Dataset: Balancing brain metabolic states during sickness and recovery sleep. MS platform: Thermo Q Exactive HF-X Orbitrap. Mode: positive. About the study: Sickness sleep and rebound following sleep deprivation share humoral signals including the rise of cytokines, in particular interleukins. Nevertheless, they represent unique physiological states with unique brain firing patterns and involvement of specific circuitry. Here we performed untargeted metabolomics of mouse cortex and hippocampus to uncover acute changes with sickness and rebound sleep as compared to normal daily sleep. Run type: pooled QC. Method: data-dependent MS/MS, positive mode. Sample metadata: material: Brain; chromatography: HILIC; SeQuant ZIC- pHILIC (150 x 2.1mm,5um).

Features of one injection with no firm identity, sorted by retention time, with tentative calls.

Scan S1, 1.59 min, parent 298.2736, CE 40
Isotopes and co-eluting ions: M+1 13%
m=57.0701 h=37 <C4H9+>
m=67.0543 h=35 <C5H7+>
m=69.0698 h=59 <C5H9+>
m=73.0466 h=50
m=81.0700 h=56 <C6H9+>
m=83.0853 h=53 <C6H11+>
m=95.0855 h=84 <C7H11+>
m=97.1012 h=46 <C7H13+>
m=109.1009 h=55 <C8H13+>
m=257.2664 h=60
m=263.2362 h=51 <C18H31O+ loss of H2O + NH3>
m=266.0201 h=39
m=267.9998 h=87
m=281.0511 h=34
m=281.2472 h=53 <C18H33O2+ loss of NH3>
m=282.0509 h=100
m=284.0298 h=78
m=298.2738 h=89 <C18H36NO2+ precursor>
Call: Best ion formula, uncertain: C18H36NO2+. Confidence 0.89.

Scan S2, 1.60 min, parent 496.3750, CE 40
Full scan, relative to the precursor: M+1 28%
m=71.0492 h=7 <C4H7O+>
m=83.0490 h=9 <C5H7O+>
m=98.9840 h=41 <H4O4P+>
m=199.0364 h=100 <C5H12O6P+>
m=451.3172 h=17 <C23H48O6P+ loss of C2H7N>
Call: Ion formula C25H55NO6P+; adduct and structure open. This scan alone may not settle the call. Confidence 0.94.

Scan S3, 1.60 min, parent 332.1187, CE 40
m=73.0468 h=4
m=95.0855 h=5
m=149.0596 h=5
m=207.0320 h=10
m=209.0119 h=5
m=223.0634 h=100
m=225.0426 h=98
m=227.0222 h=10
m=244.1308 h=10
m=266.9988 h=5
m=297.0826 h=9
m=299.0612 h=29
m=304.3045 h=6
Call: Reads as siloxane background ion. Confidence 0.95.

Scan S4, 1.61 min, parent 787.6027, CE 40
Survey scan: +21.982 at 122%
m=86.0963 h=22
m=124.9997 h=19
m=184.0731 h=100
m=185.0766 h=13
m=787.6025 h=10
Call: Ion formula C44H85NO8P+; adduct and structure open. The selected precursor is its M+1 isotope peak. Confidence 0.98.

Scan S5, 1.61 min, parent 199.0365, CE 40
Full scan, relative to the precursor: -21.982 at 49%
m=55.0543 h=6 <C4H7+>
m=69.0698 h=10 <C5H9+>
m=71.0490 h=21 <C4H7O+>
m=83.0490 h=24 <C5H7O+>
m=98.9840 h=100 <H4O4P+>
m=111.1165 h=6
m=151.0158 h=6 <C4H8O4P+ loss of CH4O2>
m=199.0364 h=54 <C5H12O6P+ precursor>
Call: C5H12O6P+; most likely C5H11O6P as [M+H]+. No structure assigned. Confidence 0.74.
Candidates, with the chance of each: 2-C-Methylerythritol 4-phosphate, CC(O)(CO)C(O)COP(=O)(O)O as [M+H-H2O]+ (0.06) | CC1(CO)OP(=O)(O)OCC1O as [M+H]+ (0.05) | O=P1(O)OCC(CO)(CO)CO1 as [M+H]+ (0.04) | O=P(O)(O)OCC1(CO)COC1 as [M+H]+ (in silico) (0.03) | none of these (0.82)

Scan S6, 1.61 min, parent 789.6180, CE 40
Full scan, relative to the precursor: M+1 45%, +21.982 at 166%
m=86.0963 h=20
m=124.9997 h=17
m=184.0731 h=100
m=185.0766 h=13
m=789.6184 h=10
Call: [M+H]+ of PC 36:1, C44H86NO8P. The selected precursor is its M+1 isotope peak. Confidence 0.90.

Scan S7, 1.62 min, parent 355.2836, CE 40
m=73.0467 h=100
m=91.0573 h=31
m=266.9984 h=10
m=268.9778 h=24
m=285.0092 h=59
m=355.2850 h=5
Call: Reads as siloxane background ion. Confidence 0.95. The spectrum may be mixed.

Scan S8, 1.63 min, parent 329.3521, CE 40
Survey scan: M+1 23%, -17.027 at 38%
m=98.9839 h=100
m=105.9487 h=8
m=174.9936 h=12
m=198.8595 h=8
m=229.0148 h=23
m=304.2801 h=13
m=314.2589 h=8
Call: Ion formula C20H45N2O+; adduct and structure open. This ion alone may not settle the call. Much of the strong signal is not assigned to this ion.

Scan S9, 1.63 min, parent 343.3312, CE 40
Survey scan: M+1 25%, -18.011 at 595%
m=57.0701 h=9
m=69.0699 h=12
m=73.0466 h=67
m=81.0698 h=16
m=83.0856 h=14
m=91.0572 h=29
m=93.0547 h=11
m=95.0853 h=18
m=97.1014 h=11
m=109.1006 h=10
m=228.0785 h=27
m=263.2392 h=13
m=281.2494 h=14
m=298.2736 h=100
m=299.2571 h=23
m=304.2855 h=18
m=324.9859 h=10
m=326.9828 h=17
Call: Best ion formula, uncertain: C20H43N2O2+. This scan alone may not settle the call.

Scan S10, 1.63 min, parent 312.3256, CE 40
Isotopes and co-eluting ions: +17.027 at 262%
m=55.0543 h=2 <C4H7+>
m=57.0700 h=6 <C4H9+>
m=67.0541 h=2 <C5H7+>
m=69.0698 h=3 <C5H9+>
m=71.0853 h=3 <C5H11+>
m=74.0599 h=2 <C3H8NO+>
m=81.0696 h=2 <C6H9+>
m=83.0853 h=2 <C6H11+>
m=88.0756 h=9 <C4H10NO+>
m=91.0538 h=2
m=95.0853 h=2 <C7H11+>
m=102.0911 h=6 <C5H12NO+>
m=116.1067 h=2 <C6H14NO+>
m=270.9759 h=2
m=277.2162 h=4
m=294.2433 h=3
m=295.2265 h=2
m=312.3257 h=100 <C20H42NO+ precursor>
Call: Tentatively Icosanamide, CCCCCCCCCCCCCCCCCCCC(N)=O or a related isomer (C20H41NO, [M+H]+). Confidence 0.52.
Candidates for C20H41NO [M+H]+, with the chance of each: Icosanamide, CCCCCCCCCCCCCCCCCCCC(N)=O (0.34) | none of these (0.66)

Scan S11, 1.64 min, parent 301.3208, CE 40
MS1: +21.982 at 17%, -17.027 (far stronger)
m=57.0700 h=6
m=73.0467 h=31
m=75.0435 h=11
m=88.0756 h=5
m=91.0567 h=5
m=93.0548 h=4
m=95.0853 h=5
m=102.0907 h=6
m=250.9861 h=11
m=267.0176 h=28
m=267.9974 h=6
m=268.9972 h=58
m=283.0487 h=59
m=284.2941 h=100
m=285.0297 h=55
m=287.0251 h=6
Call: C18H41N2O+; most likely C18H37NO as [M+NH4]+. No structure assigned.

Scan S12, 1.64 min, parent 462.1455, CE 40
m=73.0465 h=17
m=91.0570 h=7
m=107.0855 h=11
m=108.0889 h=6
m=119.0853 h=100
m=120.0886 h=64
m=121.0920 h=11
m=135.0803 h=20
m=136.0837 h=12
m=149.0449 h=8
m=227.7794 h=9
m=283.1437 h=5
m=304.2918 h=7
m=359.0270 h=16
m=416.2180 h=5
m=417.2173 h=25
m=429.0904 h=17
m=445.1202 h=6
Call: Reads as siloxane background ion. This scan alone may not settle the call. Confidence 0.93. The spectrum may be mixed.

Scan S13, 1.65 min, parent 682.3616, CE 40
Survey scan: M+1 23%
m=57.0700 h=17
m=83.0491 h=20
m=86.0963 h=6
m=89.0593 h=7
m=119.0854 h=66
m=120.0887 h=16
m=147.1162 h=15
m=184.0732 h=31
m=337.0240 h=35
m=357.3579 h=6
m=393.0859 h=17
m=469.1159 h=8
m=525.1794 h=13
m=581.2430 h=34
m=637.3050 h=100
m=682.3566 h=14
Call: Losses from the precursor: C2H7N to 637.3050. By mass alone: 147.1162 C11H15+, 119.0854 C9H11+, 89.0593 C4H9O2+, 86.0963 C5H12N+, 83.0491 C5H7O+, 57.0700 C4H9+. No confident formula. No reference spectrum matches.

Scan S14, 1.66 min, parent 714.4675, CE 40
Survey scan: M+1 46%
m=72.0443 h=16 <C3H6NO+>
m=107.0491 h=13 <C7H7O+ hydroxybenzyl>
m=141.0658 h=20 <C6H9N2O2+>
m=149.0597 h=7 <C9H9O2+>
m=159.0762 h=80 <C6H11N2O3+>
m=163.1115 h=10 <C11H15O+>
m=219.1737 h=9 <C15H23O+ (*Cc1cc(C(C)(C)C)c(O)c(C(C)(C)C)c1)>
m=307.1283 h=26 <C15H19N2O5+>
m=363.1919 h=5 <C19H27N2O5+>
m=473.1911 h=100 <C24H29N2O8+>
m=529.2540 h=14 <C28H37N2O8+>
Call: Likely Antioxidant 697, CC(C)(C)c1cc(CCC(=O)OCCNC(=O)C(=O)NCCOC(=O)CCc2cc(C(C)(C)C)c(O)c(C(C)(C)C)c2)cc(C(C)(C)C)c1O (C40H60N2O8, [M+NH4]+). Confidence 0.87.
Candidates for C40H60N2O8 [M+NH4]+, with the chance of each: Antioxidant 697, CC(C)(C)c1cc(CCC(=O)OCCNC(=O)C(=O)NCCOC(=O)CCc2cc(C(C)(C)C)c(O)c(C(C)(C)C)c2)cc(C(C)(C)C)c1O (0.87) | none of these (0.13)

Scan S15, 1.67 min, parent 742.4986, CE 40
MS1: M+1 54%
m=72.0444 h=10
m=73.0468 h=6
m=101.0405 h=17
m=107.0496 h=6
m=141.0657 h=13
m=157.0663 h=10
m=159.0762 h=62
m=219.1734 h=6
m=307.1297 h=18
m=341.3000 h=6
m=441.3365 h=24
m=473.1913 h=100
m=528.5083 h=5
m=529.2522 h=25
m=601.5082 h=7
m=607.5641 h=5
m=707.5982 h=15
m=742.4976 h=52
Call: By mass alone: 159.0762 C6H11N2O3+, 141.0657 C6H9N2O2+, 107.0496 C7H7O+, 72.0444 C3H6NO+. No confident formula. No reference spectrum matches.

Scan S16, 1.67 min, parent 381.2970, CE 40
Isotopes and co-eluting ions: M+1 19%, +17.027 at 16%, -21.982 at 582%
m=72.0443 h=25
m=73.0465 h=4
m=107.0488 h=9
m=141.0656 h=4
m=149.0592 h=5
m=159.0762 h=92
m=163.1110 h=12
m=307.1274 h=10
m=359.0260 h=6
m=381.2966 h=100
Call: Best ion formula, uncertain: C21H42NaO4+. This ion alone may not settle the call. Much of the strong signal is not assigned to this ion.

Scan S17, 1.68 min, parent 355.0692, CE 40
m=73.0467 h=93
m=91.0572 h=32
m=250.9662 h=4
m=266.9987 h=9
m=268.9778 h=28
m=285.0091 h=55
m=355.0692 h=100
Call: Reads as siloxane background ion. Confidence 0.95.

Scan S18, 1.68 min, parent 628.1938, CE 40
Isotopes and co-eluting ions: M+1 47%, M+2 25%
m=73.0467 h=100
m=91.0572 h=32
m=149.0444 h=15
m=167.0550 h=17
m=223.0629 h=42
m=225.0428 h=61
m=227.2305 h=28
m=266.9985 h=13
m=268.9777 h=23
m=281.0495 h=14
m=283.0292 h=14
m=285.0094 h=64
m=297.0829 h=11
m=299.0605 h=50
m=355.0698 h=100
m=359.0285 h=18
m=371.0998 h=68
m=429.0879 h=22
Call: By mass alone: 149.0444 C5H9O5+. No confident formula. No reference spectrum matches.

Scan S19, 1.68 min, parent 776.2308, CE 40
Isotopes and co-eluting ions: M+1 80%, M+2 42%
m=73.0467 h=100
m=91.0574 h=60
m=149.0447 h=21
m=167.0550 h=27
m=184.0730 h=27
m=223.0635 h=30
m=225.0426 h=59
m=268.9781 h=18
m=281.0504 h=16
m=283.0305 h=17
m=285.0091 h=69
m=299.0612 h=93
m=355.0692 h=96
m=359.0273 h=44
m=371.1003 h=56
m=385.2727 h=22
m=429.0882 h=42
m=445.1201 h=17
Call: By mass alone: 149.0447 C5H9O5+. No confident formula. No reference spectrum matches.

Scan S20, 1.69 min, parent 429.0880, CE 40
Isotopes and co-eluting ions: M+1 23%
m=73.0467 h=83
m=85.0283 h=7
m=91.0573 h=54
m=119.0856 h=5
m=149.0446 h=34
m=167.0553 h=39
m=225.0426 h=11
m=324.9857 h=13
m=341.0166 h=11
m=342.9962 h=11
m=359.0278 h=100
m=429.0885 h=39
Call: Reads as siloxane background ion. Confidence 0.95.

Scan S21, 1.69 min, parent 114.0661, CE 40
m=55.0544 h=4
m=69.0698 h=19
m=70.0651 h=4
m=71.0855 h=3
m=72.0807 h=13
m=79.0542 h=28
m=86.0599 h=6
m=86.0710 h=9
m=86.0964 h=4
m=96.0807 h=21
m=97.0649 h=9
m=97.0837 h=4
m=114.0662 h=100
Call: Losses from the precursor: CO to 86.0710. By mass alone: 97.0649 C6H9O+, 86.0710 C3H8N3+, 86.0599 C4H8NO+, 70.0651 C4H8N+, 69.0698 C5H9+, 55.0544 C4H7+. No confident formula. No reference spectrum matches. The spectrum may be mixed.

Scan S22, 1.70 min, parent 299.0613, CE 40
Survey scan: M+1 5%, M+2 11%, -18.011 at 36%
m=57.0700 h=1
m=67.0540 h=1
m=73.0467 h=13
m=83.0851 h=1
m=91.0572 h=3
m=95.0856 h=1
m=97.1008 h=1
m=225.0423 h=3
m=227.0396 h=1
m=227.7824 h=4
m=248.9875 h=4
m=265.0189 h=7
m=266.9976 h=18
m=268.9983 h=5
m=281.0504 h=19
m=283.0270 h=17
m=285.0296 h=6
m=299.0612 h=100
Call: Reads as metal adduct ion. Confidence 0.52.

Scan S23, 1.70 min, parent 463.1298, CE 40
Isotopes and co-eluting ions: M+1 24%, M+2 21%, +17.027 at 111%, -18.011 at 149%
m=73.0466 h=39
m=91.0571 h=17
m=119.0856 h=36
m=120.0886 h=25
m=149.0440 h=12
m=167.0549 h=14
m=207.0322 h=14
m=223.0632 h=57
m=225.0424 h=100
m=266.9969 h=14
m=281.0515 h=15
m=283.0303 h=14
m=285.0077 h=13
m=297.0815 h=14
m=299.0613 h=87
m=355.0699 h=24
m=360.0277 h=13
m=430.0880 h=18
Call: By mass alone: 119.0856 C9H11+. No confident formula. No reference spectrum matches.

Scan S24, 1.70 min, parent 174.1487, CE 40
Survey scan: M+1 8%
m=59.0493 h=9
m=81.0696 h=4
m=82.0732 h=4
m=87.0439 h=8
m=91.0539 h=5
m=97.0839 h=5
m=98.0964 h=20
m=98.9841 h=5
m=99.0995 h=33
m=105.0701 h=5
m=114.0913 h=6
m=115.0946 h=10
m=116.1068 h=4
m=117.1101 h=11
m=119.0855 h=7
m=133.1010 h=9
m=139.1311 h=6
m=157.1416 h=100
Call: C9H20NO2+; most likely C9H19NO2 as [M+H]+. No structure assigned. Much of the strong signal is not assigned to this ion.

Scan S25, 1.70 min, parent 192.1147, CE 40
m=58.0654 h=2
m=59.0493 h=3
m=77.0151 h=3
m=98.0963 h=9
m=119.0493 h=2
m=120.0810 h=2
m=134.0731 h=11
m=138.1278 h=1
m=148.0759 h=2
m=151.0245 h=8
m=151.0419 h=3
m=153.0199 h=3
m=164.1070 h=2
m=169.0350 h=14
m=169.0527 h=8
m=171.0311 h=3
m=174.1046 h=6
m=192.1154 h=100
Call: Best ion formula, uncertain: C9H19ClNO+.
